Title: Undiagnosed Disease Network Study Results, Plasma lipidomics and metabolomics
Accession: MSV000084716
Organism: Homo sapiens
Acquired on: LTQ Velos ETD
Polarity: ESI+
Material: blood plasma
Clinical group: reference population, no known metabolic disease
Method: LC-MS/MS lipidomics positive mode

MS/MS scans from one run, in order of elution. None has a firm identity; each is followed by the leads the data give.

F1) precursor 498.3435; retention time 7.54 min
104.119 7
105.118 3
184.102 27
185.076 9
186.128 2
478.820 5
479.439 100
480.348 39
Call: Ion formula probably C24H51NO7P+. The selected precursor is its M+2 isotope peak.

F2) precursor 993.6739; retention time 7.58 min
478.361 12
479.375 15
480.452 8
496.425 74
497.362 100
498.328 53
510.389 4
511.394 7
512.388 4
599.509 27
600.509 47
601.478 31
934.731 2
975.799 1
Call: Ion formula probably C48H101N2O14P2+. The selected precursor is its M+2 isotope peak. (p = 0.84)

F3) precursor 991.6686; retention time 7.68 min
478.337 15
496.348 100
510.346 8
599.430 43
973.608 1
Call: The ion is C48H101N2O14P2+. This scan alone may not settle the call. (p = 0.97).
Peak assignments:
- 599.430: C29H65N2O6P2+
- 496.348: C24H50NO9+
- 478.337: C24H48NO8+

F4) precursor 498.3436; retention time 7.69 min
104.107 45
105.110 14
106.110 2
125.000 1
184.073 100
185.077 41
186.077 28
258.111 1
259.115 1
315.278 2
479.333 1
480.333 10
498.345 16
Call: Ion formula probably C24H51NO7P+. The selected precursor is its M+2 isotope peak. (p = 0.80)

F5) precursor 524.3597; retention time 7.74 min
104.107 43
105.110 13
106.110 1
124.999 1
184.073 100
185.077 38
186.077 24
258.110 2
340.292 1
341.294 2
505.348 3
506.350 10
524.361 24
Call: The ion is C26H53NO7P+. The selected precursor is its M+2 isotope peak. (p = 0.98)

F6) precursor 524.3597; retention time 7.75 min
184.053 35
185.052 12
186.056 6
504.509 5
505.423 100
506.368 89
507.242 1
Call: The ion is C26H53NO7P+. The selected precursor is its M+2 isotope peak.

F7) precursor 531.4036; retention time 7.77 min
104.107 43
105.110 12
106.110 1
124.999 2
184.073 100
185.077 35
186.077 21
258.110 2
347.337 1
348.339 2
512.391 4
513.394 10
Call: Neutral losses: H2O to 513.394. Small ions: 104.107 C5H14NO+. Possible markers: 104.107 (choline). No formula scored well. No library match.

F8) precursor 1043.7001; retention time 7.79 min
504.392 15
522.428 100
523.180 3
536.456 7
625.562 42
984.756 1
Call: The ion is C52H105N2O14P2+. This scan alone may not settle the call. Much of the strong signal is not assigned to this ion.

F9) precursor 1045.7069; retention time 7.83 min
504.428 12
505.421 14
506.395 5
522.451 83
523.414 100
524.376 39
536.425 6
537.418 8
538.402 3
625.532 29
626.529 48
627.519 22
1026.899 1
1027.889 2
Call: Ion formula probably C52H105N2O14P2+. The selected precursor is its M+2 isotope peak.

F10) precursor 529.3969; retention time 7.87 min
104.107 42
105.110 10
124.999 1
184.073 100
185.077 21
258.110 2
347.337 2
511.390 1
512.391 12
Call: Small ions: 104.107 C5H14NO+. Possible markers: 104.107 (choline). Tentative formulas, best first: C25H58N2O7P+ 0.20. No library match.

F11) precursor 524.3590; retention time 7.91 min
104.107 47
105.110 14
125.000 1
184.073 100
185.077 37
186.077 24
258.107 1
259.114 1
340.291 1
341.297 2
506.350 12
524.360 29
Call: Ion formula probably C26H53NO7P+. The selected precursor is its M+2 isotope peak. (p = 0.90)

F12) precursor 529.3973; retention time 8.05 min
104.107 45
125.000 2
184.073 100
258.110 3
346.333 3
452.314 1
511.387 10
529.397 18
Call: Neutral losses: H2O to 511.387. Tentative formulas, best first: C32H53N2O4+ 0.82; C25H58N2O7P+ 0.15. Top candidate: [M+H]+ of C32H52N2O4. Under C32H53N2O4+: fragment formulas: 511.387 C32H51N2O3+, 104.107 C5H14NO+. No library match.

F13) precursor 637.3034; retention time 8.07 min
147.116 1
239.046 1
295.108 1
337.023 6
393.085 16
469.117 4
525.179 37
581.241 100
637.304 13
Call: Ion formula probably C33H51O8P2+. Another ion of the same compound would help confirm this. (p = 0.71).
Peak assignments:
- 637.304: C33H51O8P2+ (precursor)
- 581.241: C29H43O8P2+
- 525.179: C25H35O8P2+
- 469.117: C21H27O8P2+
- 393.085: C15H23O8P2+
- 337.023: C11H15O8P2+

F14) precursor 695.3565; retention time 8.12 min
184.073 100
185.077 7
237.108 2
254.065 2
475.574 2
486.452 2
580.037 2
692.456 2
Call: Ion formula probably C35H57N2O8P2+. Another ion of the same compound would help confirm this. (p = 0.50).
Peak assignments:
- 184.073: C5H15NO4P+

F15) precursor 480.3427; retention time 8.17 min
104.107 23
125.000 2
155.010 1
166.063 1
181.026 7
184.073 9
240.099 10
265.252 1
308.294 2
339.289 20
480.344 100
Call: Likely formula C24H50NO6P ([M+H]+, ion C24H51NO6P+). Likely class: Glycerophospholipids. (p = 0.93).
Peak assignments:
- 480.344: C24H51NO6P+ (precursor)
- 339.289: C21H39O3+
- 308.294: C20H38NO+
- 240.099: C8H19NO5P+
- 184.073: C5H15NO4P+
- 181.026: C5H10O5P+
- 125.000: C2H6O4P+
- 104.107: C5H14NO+

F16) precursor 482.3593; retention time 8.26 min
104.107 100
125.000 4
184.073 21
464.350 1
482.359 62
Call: Likely the lipid LPC O-16:0 (C24H52NO6P, [M+H]+). (p = 0.84).
Peak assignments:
- 482.359: C24H53NO6P+ (precursor)
- 184.073: C5H15NO4P+
- 125.000: C2H6O4P+
- 104.107: C5H14NO+

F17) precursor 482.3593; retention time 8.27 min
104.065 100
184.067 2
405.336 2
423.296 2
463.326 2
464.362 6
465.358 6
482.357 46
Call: The ion is C24H53NO6P+. This scan alone may not settle the call. Much of the strong signal is not assigned to this ion.

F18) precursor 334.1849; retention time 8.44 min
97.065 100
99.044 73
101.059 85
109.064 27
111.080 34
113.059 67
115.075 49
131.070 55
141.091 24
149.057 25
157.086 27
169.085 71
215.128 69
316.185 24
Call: Ion formula probably C15H28NO7+. This spectrum alone may not be enough to confirm it. (p = 0.79).
Peak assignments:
- 215.128: C11H19O4+
- 169.085: C9H13O3+
- 157.086: C8H13O3+
- 141.091: C8H13O2+
- 131.070: C6H11O3+
- 115.075: C6H11O2+
- 113.059: C6H9O2+
- 111.080: C7H11O+
- 109.064: C7H9O+
- 101.059: C5H9O2+
- 99.044: C5H7O2+
- 97.065: C6H9O+

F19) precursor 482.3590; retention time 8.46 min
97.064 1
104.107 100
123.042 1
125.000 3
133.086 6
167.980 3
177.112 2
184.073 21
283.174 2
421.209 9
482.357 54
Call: Tentatively the lipid LPC O-16:0 (C24H52NO6P, [M+H]+). (p = 0.66).
Peak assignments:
- 482.357: C24H53NO6P+ (precursor)
- 184.073: C5H15NO4P+
- 104.107: C5H14NO+

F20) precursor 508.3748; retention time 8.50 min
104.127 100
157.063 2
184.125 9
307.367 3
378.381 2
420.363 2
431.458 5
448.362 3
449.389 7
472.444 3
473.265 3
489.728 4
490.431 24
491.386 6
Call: Ion formula probably C26H55NO6P+. This scan alone may not settle the call.

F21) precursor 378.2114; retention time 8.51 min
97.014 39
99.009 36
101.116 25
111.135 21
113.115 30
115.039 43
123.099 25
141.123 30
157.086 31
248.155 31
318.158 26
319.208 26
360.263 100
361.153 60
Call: Ion formula probably C17H32NO8+. This scan alone may not settle the call.

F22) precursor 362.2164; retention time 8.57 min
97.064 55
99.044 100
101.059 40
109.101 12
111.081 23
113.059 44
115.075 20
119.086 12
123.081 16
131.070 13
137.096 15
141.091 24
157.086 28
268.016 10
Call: Likely formula C17H28O7 ([M+NH4]+, ion C17H32NO7+). (p = 0.79).
Peak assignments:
- 157.086: C8H13O3+
- 141.091: C8H13O2+
- 137.096: C9H13O+
- 131.070: C6H11O3+
- 123.081: C8H11O+
- 115.075: C6H11O2+
- 113.059: C6H9O2+
- 111.081: C7H11O+
- 109.101: C8H13+
- 101.059: C5H9O2+
- 99.044: C5H7O2+
- 97.064: C6H9O+

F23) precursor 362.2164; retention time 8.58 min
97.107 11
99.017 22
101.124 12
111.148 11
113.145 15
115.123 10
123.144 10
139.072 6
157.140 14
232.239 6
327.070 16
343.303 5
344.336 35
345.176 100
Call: The ion is C17H32NO7+. This scan alone may not settle the call.

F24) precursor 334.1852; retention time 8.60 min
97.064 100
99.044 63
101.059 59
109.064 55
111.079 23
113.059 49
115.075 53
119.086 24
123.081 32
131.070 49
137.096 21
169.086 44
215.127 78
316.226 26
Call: Ion formula probably C15H28NO7+. This spectrum alone may not be enough to confirm it. (p = 0.75).
Peak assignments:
- 215.127: C11H19O4+
- 169.086: C9H13O3+
- 137.096: C9H13O+
- 131.070: C6H11O3+
- 123.081: C8H11O+
- 119.086: C9H11+
- 115.075: C6H11O2+
- 113.059: C6H9O2+
- 111.079: C7H11O+
- 109.064: C7H9O+
- 101.059: C5H9O2+
- 99.044: C5H7O2+
- 97.064: C6H9O+

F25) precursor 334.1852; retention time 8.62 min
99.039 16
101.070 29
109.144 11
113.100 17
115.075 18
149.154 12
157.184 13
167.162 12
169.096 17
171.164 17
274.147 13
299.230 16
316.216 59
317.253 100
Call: Small ions: 115.075 C6H11O2+, 101.070 C4H9N2O+. No formula scored well. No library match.

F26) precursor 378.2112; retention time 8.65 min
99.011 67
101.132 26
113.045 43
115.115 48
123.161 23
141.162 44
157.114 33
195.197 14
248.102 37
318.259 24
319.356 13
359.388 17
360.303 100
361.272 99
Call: Ion formula probably C17H32NO8+. This scan alone may not settle the call.

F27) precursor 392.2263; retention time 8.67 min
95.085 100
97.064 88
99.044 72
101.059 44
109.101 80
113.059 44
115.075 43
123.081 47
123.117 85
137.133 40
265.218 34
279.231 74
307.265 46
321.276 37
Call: Ion formula probably C18H34NO8+. This scan alone may not settle the call. (p = 0.76).
Peak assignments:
- 137.133: C10H17+
- 123.117: C9H15+
- 123.081: C8H11O+
- 115.075: C6H11O2+
- 113.059: C6H9O2+
- 109.101: C8H13+
- 101.059: C5H9O2+
- 99.044: C5H7O2+
- 97.064: C6H9O+
- 95.085: C7H11+

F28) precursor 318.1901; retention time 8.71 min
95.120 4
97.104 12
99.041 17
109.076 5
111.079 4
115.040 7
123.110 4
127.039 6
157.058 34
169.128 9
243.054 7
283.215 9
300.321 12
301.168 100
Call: Ion formula probably C15H28NO6+. This scan alone may not settle the call. Much of the strong signal is not assigned to this ion.

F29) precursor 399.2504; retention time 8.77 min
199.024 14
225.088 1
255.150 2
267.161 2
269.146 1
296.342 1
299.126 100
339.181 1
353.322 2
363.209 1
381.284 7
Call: The ion is C18H40O7P+. This scan alone may not settle the call.
